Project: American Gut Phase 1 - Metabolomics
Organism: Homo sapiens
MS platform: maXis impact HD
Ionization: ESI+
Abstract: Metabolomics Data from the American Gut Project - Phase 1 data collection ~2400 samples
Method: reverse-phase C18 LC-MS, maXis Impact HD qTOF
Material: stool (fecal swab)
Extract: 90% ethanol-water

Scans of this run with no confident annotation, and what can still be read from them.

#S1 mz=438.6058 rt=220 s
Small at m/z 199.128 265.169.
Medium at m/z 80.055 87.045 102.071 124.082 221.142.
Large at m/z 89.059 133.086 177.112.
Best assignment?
By mass alone: 89.059 C4H9O2+. Commonly read as 89.059 (polyethylene glycol unit), though other structures fit.

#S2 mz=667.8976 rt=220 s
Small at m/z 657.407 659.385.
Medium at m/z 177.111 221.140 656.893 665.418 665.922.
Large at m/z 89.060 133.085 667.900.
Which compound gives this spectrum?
By mass alone: 89.060 C4H9O2+. Commonly read as 89.060 (polyethylene glycol unit), though other structures fit.

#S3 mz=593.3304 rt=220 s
Small at m/z 271.144 [C16H19N2O2+] 285.159 [C17H21N2O2+] 468.250 469.258 [C28H37O6+] 470.265 [C26H36N3O5+].
Medium at m/z 345.178 591.317.
Large at m/z 343.166 [C19H23N2O4+] 344.173 [C19H24N2O4+•] 593.331 [C33H45N4O6+ (precursor)].
Which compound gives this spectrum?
C33H45N4O6+; most likely C33H44N4O6 as [M+H]+. No structure assigned. Confidence 0.85.
Ranked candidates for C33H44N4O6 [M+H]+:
- CCC1=C(C)C(=O)NC1CC1=NC(=Cc2[nH]c(CC3NC(=O)C(CC)C3C)c(C)c2CCC(=O)O)C(CCC(=O)O)=C1C (in silico): 0.12
- CCC=C(C)C(Cc1[nH]c(C=C2N=C(CC3NC(=O)C(C)=C3CC)C(C)=C2CCC(=O)O)c(CCC(=O)O)c1C)NC=O: 0.04
- something else: 0.84

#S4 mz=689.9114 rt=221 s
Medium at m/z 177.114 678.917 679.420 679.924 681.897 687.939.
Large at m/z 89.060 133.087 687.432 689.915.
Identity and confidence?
By mass alone: 89.060 C4H9O2+. Commonly read as 89.060 (polyethylene glycol unit), though other structures fit.

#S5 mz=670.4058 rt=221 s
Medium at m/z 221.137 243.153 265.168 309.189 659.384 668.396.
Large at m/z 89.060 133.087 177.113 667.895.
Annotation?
By mass alone: 89.060 C4H9O2+. Commonly read as 89.060 (polyethylene glycol unit), though other structures fit.

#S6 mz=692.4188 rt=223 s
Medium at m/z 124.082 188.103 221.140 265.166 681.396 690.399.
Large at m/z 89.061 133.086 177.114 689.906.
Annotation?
Ion formula probably C34H62NO13+. This scan alone may not settle the call.

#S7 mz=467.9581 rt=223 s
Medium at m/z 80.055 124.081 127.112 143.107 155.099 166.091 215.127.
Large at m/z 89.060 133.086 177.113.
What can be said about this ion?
By mass alone: 143.107 C8H15O2+, 127.112 C8H15O+, 89.060 C4H9O2+. Commonly read as 89.060 (polyethylene glycol unit), though other structures fit.

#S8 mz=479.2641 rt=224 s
Small at m/z 177.114 221.140 407.222 [C26H31O4+].
Medium at m/z 89.061 133.086 247.168 [C16H23O2+] 425.231 [C26H33O5+] 462.258.
Large at m/z 461.253 [C26H37O7+] 479.265 [C26H39O8+ (precursor)].
What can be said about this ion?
C26H39O8+; most likely C26H38O8 as [M+H]+. No structure assigned. Confidence 0.87.

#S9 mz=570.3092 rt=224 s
Small at m/z 161.134 354.189 [C18H28NO6+] 430.332 463.249 [C26H39O5S+].
Medium at m/z 255.212 [C16H31S+] 353.180 412.322 552.310.
Large at m/z 510.287 [C27H44NO6S+] 570.311 [C29H48NO8S+ (precursor)].
Identity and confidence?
C29H48NO8S+; most likely C29H47NO8S as [M+H]+. No structure assigned. Confidence 0.85.

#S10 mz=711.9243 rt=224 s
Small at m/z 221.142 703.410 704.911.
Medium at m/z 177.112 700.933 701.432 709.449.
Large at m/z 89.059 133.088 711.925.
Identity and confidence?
By mass alone: 89.059 C4H9O2+. Commonly read as 89.059 (polyethylene glycol unit), though other structures fit.

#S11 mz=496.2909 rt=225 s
Small at m/z 247.169 [C16H23O2+] 425.240 [C22H35NO7+•].
Medium at m/z 89.060 [C4H9O2+] 166.091 177.113 221.136 480.263.
Large at m/z 133.086 461.253 [C26H37O7+] 479.264 [C26H39O8+].
Identity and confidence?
Ion formula probably C26H42NO8+. Another ion of the same compound would help confirm this. Confidence 0.86.

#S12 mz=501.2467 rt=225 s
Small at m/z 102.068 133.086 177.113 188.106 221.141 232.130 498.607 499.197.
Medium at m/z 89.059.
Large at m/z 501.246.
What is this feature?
Composition C26H38NaO8+; not identified further. Another ion of the same compound would help confirm this.

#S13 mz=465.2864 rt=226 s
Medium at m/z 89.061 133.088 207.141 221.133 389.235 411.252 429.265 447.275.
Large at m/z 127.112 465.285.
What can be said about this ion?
Ion formula probably C26H41O7+. This scan alone may not settle the call.

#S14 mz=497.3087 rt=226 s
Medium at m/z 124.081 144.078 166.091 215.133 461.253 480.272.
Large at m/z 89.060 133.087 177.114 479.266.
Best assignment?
Ion formula probably C27H45O8+. This scan alone may not settle the call. Much of the strong signal is not assigned to this ion.

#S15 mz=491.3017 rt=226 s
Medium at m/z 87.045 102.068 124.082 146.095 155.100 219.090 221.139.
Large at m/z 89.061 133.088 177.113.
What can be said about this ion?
Ion formula probably C28H43O7+. Another ion of the same compound would help confirm this. Much of the strong signal is not assigned to this ion.

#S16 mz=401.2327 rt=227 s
Small at m/z 121.065 [C8H9O+] 147.079.
Medium at m/z 161.095 [C11H13O+] 319.207 347.199 [C24H27O2+] 356.230 383.223 [C24H31O4+].
Large at m/z 173.097 355.227 [C23H31O3+] 365.210 [C24H29O3+].
Identity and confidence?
C24H33O5+; most likely C24H32O5 as [M+H]+. No structure assigned. Confidence 0.77.

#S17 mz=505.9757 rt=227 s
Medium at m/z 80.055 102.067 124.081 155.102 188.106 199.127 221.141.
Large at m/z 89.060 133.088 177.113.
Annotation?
By mass alone: 89.060 C4H9O2+. Commonly read as 89.060 (polyethylene glycol unit), though other structures fit.

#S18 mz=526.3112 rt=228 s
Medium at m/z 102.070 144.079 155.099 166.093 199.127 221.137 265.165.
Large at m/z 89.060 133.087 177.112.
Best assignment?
By mass alone: 89.060 C4H9O2+. Commonly read as 89.060 (polyethylene glycol unit), though other structures fit.

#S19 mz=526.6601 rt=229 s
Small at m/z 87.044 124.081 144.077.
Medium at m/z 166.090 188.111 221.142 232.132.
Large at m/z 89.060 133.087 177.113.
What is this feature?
By mass alone: 89.060 C4H9O2+, 87.044 C4H7O2+. Commonly read as 89.060 (polyethylene glycol unit), though other structures fit.

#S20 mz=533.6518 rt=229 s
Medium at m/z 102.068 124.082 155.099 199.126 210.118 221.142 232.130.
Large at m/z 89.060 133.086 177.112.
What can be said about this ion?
By mass alone: 89.060 C4H9O2+. Commonly read as 89.060 (polyethylene glycol unit), though other structures fit.

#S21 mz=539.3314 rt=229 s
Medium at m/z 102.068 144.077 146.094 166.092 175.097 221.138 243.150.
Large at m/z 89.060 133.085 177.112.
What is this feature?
By mass alone: 89.060 C4H9O2+. Commonly read as 89.060 (polyethylene glycol unit), though other structures fit.

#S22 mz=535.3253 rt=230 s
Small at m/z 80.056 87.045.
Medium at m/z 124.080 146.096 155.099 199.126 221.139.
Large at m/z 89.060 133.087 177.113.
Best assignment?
By mass alone: 146.096 C10H12N+, 89.060 C4H9O2+. Commonly read as 89.060 (polyethylene glycol unit), though other structures fit.

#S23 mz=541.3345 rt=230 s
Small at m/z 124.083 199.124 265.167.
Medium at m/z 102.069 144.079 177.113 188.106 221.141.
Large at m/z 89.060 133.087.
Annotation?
By mass alone: 89.060 C4H9O2+. Commonly read as 89.060 (polyethylene glycol unit), though other structures fit.

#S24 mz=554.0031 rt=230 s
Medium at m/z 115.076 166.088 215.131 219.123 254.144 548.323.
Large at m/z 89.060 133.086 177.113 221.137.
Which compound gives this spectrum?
By mass alone: 115.076 C6H11O2+, 89.060 C4H9O2+. Commonly read as 89.060 (polyethylene glycol unit), though other structures fit.

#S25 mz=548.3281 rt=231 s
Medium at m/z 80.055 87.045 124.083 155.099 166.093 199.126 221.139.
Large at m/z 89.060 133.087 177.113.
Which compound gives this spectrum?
By mass alone: 89.060 C4H9O2+. Commonly read as 89.060 (polyethylene glycol unit), though other structures fit.

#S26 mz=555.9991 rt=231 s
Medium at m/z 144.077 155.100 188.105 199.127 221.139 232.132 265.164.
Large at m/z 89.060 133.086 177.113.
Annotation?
By mass alone: 89.060 C4H9O2+. Commonly read as 89.060 (polyethylene glycol unit), though other structures fit.

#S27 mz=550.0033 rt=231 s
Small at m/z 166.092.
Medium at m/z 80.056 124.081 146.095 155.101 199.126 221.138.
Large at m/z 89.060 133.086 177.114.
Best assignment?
By mass alone: 89.060 C4H9O2+. Commonly read as 89.060 (polyethylene glycol unit), though other structures fit.

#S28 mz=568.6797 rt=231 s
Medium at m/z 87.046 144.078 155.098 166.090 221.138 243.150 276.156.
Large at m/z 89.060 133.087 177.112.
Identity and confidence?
By mass alone: 89.060 C4H9O2+. Commonly read as 89.060 (polyethylene glycol unit), though other structures fit.

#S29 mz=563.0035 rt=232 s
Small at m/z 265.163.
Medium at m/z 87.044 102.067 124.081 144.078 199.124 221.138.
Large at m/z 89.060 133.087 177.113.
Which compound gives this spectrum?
By mass alone: 89.060 C4H9O2+, 87.044 C4H7O2+. Commonly read as 89.060 (polyethylene glycol unit), though other structures fit.

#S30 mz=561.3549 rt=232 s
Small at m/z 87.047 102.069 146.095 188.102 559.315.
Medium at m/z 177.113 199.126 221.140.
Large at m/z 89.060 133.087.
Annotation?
By mass alone: 89.060 C4H9O2+. Commonly read as 89.060 (polyethylene glycol unit), though other structures fit.
